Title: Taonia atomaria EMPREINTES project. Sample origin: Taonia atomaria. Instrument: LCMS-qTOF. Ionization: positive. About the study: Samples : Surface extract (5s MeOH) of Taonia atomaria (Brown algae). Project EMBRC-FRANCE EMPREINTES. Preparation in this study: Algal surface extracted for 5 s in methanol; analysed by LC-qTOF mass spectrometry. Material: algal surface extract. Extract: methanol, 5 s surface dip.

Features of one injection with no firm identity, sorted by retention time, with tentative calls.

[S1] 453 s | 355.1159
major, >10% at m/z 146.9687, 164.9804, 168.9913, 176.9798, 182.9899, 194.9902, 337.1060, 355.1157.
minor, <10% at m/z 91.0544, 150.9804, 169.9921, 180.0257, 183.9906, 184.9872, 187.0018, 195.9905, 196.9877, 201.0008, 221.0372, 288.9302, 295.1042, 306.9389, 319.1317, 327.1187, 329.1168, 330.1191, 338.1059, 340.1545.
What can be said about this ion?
Tentative composition C18H20NaO6+. This scan alone may not settle the call.
Peak formulas, by exact mass: 355.1157 = C18H20NaO6+ precursor | 337.1060 = C18H18NaO5+ loss of H2O | 194.9902 = C6H4NaO6+ | 182.9899 = C5H4NaO6+ | 91.0544 = C7H7+

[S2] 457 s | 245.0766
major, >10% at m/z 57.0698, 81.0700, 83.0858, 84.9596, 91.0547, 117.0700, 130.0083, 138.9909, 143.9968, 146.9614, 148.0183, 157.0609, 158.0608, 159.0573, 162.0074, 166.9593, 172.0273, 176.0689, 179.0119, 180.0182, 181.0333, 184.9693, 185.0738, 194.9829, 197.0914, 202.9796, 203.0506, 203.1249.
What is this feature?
Tentative composition C12H14NaO4+. Some main peaks are unassigned, so the spectrum may be mixed.

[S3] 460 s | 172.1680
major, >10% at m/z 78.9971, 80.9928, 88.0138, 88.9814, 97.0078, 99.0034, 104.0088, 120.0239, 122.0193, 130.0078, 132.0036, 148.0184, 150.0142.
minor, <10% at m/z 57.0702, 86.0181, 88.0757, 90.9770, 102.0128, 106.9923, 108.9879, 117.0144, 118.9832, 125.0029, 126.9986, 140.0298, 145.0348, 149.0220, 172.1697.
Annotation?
Tentative composition C10H22NO+. Some main peaks are unassigned, so the spectrum may be mixed.

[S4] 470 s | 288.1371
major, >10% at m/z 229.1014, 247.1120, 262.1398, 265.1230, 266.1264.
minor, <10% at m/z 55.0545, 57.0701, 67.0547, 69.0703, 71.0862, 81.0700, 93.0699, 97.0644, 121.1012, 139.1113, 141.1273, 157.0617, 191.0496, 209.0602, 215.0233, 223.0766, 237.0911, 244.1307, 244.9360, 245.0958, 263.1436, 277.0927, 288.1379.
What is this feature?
Small ions: 81.0700 C6H9+, 69.0703 C5H9+, 57.0701 C4H9+. Formula: undetermined. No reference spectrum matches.

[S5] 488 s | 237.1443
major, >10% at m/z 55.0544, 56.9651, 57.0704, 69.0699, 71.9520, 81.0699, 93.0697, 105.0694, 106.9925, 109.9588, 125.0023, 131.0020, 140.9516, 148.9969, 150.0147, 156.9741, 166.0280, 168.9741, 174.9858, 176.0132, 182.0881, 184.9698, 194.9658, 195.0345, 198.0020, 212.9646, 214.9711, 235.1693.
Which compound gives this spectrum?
Small ions: 81.0699 C6H9+, 69.0699 C5H9+, 57.0704 C4H9+, 55.0544 C4H7+. Formula: undetermined. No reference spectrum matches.

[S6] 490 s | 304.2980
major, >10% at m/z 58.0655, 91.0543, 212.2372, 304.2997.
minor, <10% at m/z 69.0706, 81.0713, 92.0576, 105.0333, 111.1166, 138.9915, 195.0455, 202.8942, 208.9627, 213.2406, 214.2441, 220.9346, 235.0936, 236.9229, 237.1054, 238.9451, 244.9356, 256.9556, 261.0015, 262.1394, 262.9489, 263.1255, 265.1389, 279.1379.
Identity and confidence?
Ion formula C21H38N+; adduct and structure open. This scan alone may not settle the call.
Peak formulas, by exact mass: 304.2997 = C21H38N+ precursor | 212.2372 = C14H30N+ loss of C7H8 | 91.0543 = C7H7+ | 58.0655 = C3H8N+

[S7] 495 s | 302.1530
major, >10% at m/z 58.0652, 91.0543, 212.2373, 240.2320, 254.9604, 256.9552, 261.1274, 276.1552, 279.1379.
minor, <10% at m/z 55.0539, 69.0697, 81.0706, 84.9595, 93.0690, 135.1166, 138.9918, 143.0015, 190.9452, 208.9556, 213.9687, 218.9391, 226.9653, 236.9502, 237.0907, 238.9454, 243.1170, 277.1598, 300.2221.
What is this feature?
Small ions: 135.1166 C10H15+, 91.0543 C7H7+, 81.0706 C6H9+, 69.0697 C5H9+, 58.0652 C3H8N+. Formula: undetermined. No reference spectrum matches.

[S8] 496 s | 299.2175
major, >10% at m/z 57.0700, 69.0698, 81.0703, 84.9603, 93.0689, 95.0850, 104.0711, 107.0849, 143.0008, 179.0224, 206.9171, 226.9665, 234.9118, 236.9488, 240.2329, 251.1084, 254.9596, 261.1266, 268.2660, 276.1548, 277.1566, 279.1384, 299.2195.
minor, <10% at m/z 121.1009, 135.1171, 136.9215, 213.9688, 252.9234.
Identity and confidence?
Small ions: 135.1171 C10H15+, 81.0703 C6H9+, 69.0698 C5H9+, 57.0700 C4H9+. Formula: undetermined. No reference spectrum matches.

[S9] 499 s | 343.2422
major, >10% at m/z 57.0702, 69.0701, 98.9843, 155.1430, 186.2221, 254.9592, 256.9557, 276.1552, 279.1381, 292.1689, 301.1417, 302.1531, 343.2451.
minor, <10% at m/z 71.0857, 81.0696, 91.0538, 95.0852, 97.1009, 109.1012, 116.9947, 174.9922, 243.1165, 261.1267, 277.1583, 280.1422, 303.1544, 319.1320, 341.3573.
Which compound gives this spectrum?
Small ions: 109.1012 C8H13+, 97.1009 C7H13+, 95.0852 C7H11+, 81.0696 C6H9+, 71.0857 C5H11+, 69.0701 C5H9+, 57.0702 C4H9+. Formula: undetermined. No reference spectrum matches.

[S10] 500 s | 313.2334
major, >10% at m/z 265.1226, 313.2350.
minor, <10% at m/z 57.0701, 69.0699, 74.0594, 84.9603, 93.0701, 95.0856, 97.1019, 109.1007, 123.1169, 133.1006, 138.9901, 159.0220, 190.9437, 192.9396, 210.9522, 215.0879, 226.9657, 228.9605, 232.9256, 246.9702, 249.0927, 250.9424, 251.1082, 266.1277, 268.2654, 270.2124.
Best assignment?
Small ions: 123.1169 C9H15+, 97.1019 C7H13+, 95.0856 C7H11+, 93.0701 C7H9+, 74.0594 C3H8NO+, 69.0699 C5H9+, 57.0701 C4H9+. Formula: undetermined. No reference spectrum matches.

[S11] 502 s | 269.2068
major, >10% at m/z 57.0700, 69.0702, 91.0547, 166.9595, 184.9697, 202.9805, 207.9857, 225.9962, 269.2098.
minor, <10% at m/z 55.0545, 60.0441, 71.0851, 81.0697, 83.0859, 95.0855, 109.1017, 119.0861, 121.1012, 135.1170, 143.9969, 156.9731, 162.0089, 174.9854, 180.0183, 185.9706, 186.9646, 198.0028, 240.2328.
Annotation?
Small ions: 109.1017 C8H13+, 95.0855 C7H11+, 69.0702 C5H9+, 57.0700 C4H9+. Formula: undetermined. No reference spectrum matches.

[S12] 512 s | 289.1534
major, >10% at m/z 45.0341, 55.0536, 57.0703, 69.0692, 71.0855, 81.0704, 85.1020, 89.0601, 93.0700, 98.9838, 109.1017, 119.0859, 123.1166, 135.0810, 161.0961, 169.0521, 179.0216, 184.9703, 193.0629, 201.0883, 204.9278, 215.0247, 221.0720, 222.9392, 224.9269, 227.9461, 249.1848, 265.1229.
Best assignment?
Tentative composition C12H27NaO4P+. This ion alone may not settle the call. Some main peaks are unassigned, so the spectrum may be mixed.

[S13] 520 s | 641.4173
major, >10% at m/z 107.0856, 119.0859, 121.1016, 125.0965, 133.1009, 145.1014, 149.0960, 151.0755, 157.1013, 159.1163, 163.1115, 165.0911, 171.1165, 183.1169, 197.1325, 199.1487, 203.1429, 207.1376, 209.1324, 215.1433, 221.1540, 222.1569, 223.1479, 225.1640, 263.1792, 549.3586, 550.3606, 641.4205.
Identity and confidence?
Small ions: 157.1013 C12H13+, 145.1014 C11H13+, 133.1009 C10H13+, 121.1016 C9H13+, 119.0859 C9H11+, 107.0856 C8H11+. Candidate ion formulas, none certain: C42H57O5+ (100% of fragment height). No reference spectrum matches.

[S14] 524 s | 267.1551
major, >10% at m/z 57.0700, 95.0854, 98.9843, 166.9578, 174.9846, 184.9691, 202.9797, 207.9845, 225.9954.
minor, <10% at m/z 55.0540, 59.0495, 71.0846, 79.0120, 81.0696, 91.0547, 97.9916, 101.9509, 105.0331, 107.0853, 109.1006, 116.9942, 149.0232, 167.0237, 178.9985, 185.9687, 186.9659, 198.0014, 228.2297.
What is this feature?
Ion formula C13H24NaO4+; adduct and structure open. This ion alone may not settle the call. Some main peaks are unassigned, so the spectrum may be mixed.

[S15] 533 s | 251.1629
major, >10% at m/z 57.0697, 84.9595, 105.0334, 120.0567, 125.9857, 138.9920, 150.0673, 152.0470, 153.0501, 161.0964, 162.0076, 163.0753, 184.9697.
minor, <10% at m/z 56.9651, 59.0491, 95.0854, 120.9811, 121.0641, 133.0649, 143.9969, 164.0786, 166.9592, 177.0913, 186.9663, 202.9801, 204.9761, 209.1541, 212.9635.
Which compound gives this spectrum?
Likely formula C15H22O3 ([M+H]+, ion C15H23O3+).
Peak formulas, by exact mass: 209.1541 = C13H21O2+ loss of C2H2O | 177.0913 = C11H13O2+ loss of C4H10O | 163.0753 = C10H11O2+ loss of C5H12O | 161.0964 = C11H13O+ loss of C4H10O2 | 133.0649 = C9H9O+ | 121.0641 = C8H9O+ | 105.0334 = C7H5O+ | 95.0854 = C7H11+ | 59.0491 = C3H7O+ | 57.0697 = C4H9+

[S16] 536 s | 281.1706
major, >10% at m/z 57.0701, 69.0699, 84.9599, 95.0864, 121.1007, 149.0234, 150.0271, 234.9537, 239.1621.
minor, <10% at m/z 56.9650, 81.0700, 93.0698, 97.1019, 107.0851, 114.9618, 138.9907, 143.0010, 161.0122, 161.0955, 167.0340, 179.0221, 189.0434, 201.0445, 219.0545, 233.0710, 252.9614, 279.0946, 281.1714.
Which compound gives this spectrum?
Tentative composition C14H26NaO4+. This ion alone may not settle the call.

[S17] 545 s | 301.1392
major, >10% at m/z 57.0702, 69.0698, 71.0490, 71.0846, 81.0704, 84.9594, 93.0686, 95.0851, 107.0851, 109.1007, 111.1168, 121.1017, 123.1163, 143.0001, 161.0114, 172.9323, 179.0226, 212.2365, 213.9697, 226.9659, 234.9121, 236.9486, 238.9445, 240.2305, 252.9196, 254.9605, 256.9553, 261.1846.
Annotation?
Tentative composition C16H22NaO4+. Some main peaks are unassigned, so the spectrum may be mixed.

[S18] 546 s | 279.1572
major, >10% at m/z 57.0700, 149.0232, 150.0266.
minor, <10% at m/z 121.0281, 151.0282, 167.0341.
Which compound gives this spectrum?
Tentatively Dibutyl phthalate, CCCCOC(=O)c1ccccc1C(=O)OCCCC or a related isomer (C16H22O4, [M+H]+). Likely class: Benzene and substituted derivatives.
Peak formulas, by exact mass: 167.0341 = C8H7O4+ | 149.0232 = C8H5O3+ | 57.0700 = C4H9+
Ranked candidates for C16H22O4 [M+H]+: Dibutyl phthalate, CCCCOC(=O)c1ccccc1C(=O)OCCCC 55% | Diisobutyl phthalate, CC(C)COC(=O)c1ccccc1C(=O)OCC(C)C 11% | something else 34%

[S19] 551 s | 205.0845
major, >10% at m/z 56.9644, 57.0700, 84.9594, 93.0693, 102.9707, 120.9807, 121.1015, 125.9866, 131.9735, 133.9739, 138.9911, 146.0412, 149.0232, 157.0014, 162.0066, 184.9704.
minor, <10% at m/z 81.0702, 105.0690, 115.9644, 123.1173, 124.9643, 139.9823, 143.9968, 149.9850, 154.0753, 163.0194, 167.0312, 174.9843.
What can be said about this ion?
Tentative composition C12H13O3+. Some main peaks are unassigned, so the spectrum may be mixed.
